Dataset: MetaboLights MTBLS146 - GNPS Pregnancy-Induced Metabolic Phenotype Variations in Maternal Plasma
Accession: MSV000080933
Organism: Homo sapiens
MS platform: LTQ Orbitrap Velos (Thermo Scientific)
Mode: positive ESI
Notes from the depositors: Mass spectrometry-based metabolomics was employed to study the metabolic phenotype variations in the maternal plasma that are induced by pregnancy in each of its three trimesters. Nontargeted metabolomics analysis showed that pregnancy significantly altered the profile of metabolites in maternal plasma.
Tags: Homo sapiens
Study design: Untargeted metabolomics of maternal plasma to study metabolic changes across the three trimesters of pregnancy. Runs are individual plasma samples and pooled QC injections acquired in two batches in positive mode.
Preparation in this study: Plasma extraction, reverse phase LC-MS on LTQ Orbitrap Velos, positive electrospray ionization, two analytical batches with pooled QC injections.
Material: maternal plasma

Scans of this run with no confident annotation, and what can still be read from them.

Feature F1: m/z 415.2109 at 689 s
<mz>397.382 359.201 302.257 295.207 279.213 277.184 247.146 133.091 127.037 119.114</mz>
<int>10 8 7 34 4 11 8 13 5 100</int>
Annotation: Tentative composition C24H31O6+. A better scan would help confirm this. Much of the strong signal is not assigned to this ion.

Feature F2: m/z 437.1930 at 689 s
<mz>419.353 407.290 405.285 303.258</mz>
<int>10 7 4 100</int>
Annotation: Tentative composition C24H30NaO6+. Another ion of the same compound would help confirm this. Much of the strong signal is not assigned to this ion.

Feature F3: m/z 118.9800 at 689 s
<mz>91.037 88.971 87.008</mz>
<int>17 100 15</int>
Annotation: Reads as inorganic or metal-containing ion. A better scan would help confirm this.

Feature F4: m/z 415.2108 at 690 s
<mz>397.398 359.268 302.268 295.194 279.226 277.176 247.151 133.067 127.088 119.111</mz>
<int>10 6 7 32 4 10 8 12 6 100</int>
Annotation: Tentative composition C24H31O6+. A better scan would help confirm this. Much of the strong signal is not assigned to this ion.

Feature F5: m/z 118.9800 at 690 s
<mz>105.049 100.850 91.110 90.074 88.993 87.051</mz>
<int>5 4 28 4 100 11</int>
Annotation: Reads as inorganic or metal-containing ion. A better scan would help confirm this.

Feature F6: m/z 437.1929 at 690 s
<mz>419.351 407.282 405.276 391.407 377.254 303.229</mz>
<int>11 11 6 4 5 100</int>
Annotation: Tentative composition C24H30NaO6+. Another ion of the same compound would help confirm this. Much of the strong signal is not assigned to this ion.

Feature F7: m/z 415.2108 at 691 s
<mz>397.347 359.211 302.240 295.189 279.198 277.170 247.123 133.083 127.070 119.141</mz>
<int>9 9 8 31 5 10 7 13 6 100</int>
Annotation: Tentative composition C24H31O6+. A better scan would help confirm this. Much of the strong signal is not assigned to this ion.

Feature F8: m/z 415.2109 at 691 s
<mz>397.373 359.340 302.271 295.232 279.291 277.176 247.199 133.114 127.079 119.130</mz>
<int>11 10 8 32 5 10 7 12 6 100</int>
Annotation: Tentative composition C24H31O6+. A better scan would help confirm this. Much of the strong signal is not assigned to this ion.
